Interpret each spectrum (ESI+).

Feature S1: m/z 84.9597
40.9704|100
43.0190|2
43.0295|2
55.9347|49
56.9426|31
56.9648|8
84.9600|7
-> Likely inorganic or metal-containing ion.

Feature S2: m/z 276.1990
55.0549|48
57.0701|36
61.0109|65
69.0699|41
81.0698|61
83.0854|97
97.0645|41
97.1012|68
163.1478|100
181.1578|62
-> Candidate ion formulas, none certain: C14H30NO2S+ (score 0.78, explains 91%). The first would be C14H29NO2S as [M+H]+. If C14H30NO2S+: fragment formulas: 181.1578 C12H21O+, 163.1478 C12H19+, 97.1012 C7H13+, 97.0645 C6H9O+, 83.0854 C6H11+, 81.0698 C6H9+, 69.0699 C5H9+, 61.0109 C2H5S+, 57.0701 C4H9+, 55.0549 C4H7+.

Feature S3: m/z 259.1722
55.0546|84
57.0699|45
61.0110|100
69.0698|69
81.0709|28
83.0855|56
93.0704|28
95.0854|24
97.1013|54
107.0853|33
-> Candidate ion formulas, none certain: C14H27O2S+ (score 0.79, explains 69%). If C14H27O2S+: peaks explained: 107.0853 C8H11+, 97.1013 C7H13+, 95.0854 C7H11+, 93.0704 C7H9+, 83.0855 C6H11+, 69.0698 C5H9+, 61.0110 C2H5S+, 57.0699 C4H9+, 55.0546 C4H7+.

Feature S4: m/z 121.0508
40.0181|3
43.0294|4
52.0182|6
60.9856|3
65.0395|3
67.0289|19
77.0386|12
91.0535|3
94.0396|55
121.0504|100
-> [M+H]+ of C5H4N4, probably Purine, c1ncc2nc[nH]c2n1.
Candidates for C5H4N4 [M+H]+, with the chance of each: 0.83 Purine, c1ncc2nc[nH]c2n1; 0.17 none of these
Annotated peaks: 121.0504 = C5H5N4+ (precursor); 94.0396 = C4H4N3+ loss of HCN; 67.0289 = C3H3N2+ loss of C2H2N2; 52.0182 = C3H2N+ loss of C2H3N3; 40.0181 = C2H2N+ loss of C3H3N3

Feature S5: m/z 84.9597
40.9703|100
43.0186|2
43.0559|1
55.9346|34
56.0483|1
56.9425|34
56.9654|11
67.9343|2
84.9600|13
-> Likely inorganic or metal-containing ion.

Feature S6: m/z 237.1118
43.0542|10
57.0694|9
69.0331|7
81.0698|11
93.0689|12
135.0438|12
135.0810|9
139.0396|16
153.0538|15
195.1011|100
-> C13H17O4+; most likely C13H16O4 as [M+H]+. No structure assigned.
Annotated peaks: 195.1011 = C11H15O3+ loss of C2H2O; 153.0538 = C8H9O3+ loss of C5H8O; 139.0396 = C7H7O3+ loss of C6H10O; 135.0810 = C9H11O+ loss of C4H6O3; 135.0438 = C8H7O2+ loss of C5H10O2; 93.0689 = C7H9+ loss of C6H8O4; 81.0698 = C6H9+ loss of C7H8O4; 69.0331 = C4H5O+ loss of C9H12O3; 57.0694 = C4H9+ loss of C9H8O4; 43.0542 = C3H7+ loss of C10H10O4

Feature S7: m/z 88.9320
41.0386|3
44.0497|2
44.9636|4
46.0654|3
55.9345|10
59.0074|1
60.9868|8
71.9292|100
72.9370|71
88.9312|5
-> Likely inorganic or metal-containing ion.

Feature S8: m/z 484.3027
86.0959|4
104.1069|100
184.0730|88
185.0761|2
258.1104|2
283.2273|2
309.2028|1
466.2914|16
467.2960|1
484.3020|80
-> Tentatively the lipid LPC 14:0;O (C22H46NO8P, [M+H]+).
Annotated peaks: 484.3020 = C22H47NO8P+ (precursor); 466.2914 = C22H45NO7P+ loss of H2O; 184.0730 = C5H15NO4P+; 104.1069 = C5H14NO+; 86.0959 = C5H12N+

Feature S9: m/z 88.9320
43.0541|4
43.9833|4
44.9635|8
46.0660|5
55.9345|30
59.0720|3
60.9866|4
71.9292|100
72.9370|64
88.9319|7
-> Likely inorganic or metal-containing ion.

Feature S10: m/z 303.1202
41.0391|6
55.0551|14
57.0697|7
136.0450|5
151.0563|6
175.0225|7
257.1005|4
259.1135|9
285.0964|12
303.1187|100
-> Tentative composition C15H20NaO5+.

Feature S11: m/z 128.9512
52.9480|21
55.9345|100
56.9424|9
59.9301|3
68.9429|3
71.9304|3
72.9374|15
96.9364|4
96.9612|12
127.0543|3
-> Likely inorganic or metal-containing ion.

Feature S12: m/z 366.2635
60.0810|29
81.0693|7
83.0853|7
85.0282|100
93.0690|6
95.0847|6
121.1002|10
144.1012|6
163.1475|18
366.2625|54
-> Tentatively the lipid CAR 14:3 (C21H35NO4, [M+H]+).
Annotated peaks: 366.2625 = C21H36NO4+ (precursor); 163.1475 = C12H19+; 144.1012 = C7H14NO2+; 121.1002 = C9H13+; 95.0847 = C7H11+; 93.0690 = C7H9+; 85.0282 = C4H5O2+; 83.0853 = C6H11+; 81.0693 = C6H9+; 60.0810 = C3H10N+

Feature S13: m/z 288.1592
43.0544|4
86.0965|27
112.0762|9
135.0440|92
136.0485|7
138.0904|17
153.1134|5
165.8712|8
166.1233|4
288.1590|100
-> [M+H]+ of C17H21NO3, probably Piperanine, O=C(C=CCCc1ccc2c(c1)OCO2)N1CCCCC1. Class: Benzodioxoles.
Candidates for C17H21NO3 [M+H]+, with the chance of each: 0.82 Piperanine, O=C(C=CCCc1ccc2c(c1)OCO2)N1CCCCC1; 0.18 none of these
Annotated peaks: 288.1590 = C17H22NO3+ (precursor); 166.1233 = C10H16NO+ (*CCC=CC(=O)N1CCCCC1); 138.0904 = C8H12NO+ (*C=CC(=O)N1CCCCC1); 135.0440 = C8H7O2+ methylenedioxybenzyl or methoxybenzoyl; 112.0762 = C6H10NO+ (*C(=O)N1CCCCC1); 86.0965 = C5H12N+ (*N1CCCCC1); 43.0544 = C3H7+

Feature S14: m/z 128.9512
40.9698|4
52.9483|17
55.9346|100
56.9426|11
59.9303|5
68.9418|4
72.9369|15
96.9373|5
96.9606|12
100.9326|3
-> Likely inorganic or metal-containing ion.

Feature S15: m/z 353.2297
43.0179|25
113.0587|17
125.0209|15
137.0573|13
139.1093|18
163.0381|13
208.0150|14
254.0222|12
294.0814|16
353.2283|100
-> Tentative composition C18H34NaO5+.

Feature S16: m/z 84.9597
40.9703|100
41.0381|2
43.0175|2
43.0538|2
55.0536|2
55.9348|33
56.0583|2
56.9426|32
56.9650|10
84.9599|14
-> Likely inorganic or metal-containing ion.

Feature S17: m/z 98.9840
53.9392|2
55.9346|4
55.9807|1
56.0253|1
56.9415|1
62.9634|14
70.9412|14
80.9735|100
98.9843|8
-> Likely inorganic or metal-containing ion.

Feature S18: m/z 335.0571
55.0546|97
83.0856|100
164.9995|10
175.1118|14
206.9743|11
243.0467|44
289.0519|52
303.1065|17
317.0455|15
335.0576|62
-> Candidate ion formulas, none certain: C11H16ClN4O4S+ (score 0.18, explains 78%). Precursor loses H2O to 317.0455, CH2O2 to 289.0519. Small ions: 83.0856 C6H11+, 55.0546 C4H7+.

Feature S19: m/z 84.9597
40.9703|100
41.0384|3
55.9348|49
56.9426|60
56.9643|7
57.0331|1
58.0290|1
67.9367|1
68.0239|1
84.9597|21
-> Likely inorganic or metal-containing ion.

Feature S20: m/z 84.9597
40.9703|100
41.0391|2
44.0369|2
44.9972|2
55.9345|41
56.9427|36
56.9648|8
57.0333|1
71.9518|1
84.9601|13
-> Likely inorganic or metal-containing ion.

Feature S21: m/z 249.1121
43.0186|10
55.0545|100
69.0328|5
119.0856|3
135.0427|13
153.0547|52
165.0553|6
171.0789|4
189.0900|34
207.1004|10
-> Tentative composition C14H17O4+.
Annotated peaks: 207.1004 = C12H15O3+ loss of C2H2O; 189.0900 = C12H13O2+ loss of C2H4O2; 165.0553 = C9H9O3+ loss of C5H8O; 153.0547 = C8H9O3+ loss of C6H8O; 69.0328 = C4H5O+ loss of C10H12O3; 55.0545 = C4H7+ loss of C10H10O4; 43.0186 = C2H3O+

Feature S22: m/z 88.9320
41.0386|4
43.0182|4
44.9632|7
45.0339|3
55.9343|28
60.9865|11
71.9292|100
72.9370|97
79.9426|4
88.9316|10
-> Likely inorganic or metal-containing ion.

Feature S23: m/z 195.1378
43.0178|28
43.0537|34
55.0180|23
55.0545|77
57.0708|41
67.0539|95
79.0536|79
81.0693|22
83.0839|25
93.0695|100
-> C12H19O2+; most likely C12H18O2 as [M+H]+. No structure assigned.
Annotated peaks: 93.0695 = C7H9+ loss of C5H10O2; 81.0693 = C6H9+ loss of C6H10O2; 79.0536 = C6H7+ loss of C6H12O2; 67.0539 = C5H7+ loss of C7H12O2; 55.0545 = C4H7+ loss of C8H12O2; 55.0180 = C3H3O+ loss of C9H16O; 43.0537 = C3H7+ loss of C9H12O2; 43.0178 = C2H3O+ loss of C10H16O

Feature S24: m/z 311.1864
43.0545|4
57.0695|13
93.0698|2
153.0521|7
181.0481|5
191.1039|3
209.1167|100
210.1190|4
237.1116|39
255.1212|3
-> Tentative composition C17H27O5+. This scan alone may not settle the call.
Annotated peaks: 237.1116 = C13H17O4+ loss of C4H10O; 209.1167 = C12H17O3+ loss of C5H10O2; 57.0695 = C4H9+

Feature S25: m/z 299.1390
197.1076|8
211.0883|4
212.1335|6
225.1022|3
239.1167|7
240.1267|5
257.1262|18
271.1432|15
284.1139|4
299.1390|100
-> C17H19N2O3+; most likely C17H18N2O3 as [M+H]+. No structure assigned.

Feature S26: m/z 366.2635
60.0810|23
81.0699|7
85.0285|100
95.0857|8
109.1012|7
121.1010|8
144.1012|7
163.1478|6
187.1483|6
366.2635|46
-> Tentatively the lipid CAR 14:3 (C21H35NO4, [M+H]+).
Annotated peaks: 366.2635 = C21H36NO4+ (precursor); 187.1483 = C14H19+ loss of C7H17NO4; 163.1478 = C12H19+; 144.1012 = C7H14NO2+; 121.1010 = C9H13+; 109.1012 = C8H13+; 95.0857 = C7H11+; 85.0285 = C4H5O2+; 81.0699 = C6H9+; 60.0810 = C3H10N+

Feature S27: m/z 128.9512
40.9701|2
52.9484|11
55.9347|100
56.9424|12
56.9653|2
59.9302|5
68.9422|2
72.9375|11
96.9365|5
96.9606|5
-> Likely inorganic or metal-containing ion.

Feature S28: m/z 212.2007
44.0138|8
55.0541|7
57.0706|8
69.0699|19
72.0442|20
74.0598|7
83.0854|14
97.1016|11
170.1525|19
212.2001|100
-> [M+H]+ of C13H25NO, probably N-Ethyl-4-menthane-3-carboxamide, CCNC(=O)C1CC(C)CCC1C(C)C. Class: Prenol lipids.
Candidates for C13H25NO [M+H]+, with the chance of each: 0.78 N-Ethyl-4-menthane-3-carboxamide, CCNC(=O)C1CC(C)CCC1C(C)C; 0.22 none of these
Annotated peaks: 212.2001 = C13H26NO+ (precursor); 97.1016 = C7H13+ loss of C6H13NO; 83.0854 = C6H11+ loss of C7H15NO; 74.0598 = C3H8NO+ loss of C10H18; 72.0442 = C3H6NO+ loss of C10H20; 69.0699 = C5H9+ loss of C8H17NO; 57.0706 = C4H9+ loss of C9H17NO; 55.0541 = C4H7+ loss of C9H19NO; 44.0138 = CH2NO+ loss of C12H24

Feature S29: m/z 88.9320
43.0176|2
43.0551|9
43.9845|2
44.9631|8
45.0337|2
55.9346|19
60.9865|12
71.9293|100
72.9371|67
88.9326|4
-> Likely inorganic or metal-containing ion.

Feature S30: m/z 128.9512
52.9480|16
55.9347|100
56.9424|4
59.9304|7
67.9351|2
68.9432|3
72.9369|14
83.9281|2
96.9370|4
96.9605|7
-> Likely inorganic or metal-containing ion.

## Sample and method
Source: Homo sapiens
Mass spectrometer: 6545 Q-TOF LC/MS
Sample: dose: 20 uL injection
Dataset: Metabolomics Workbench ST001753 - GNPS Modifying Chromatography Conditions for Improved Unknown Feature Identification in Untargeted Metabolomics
Tags: GNPS
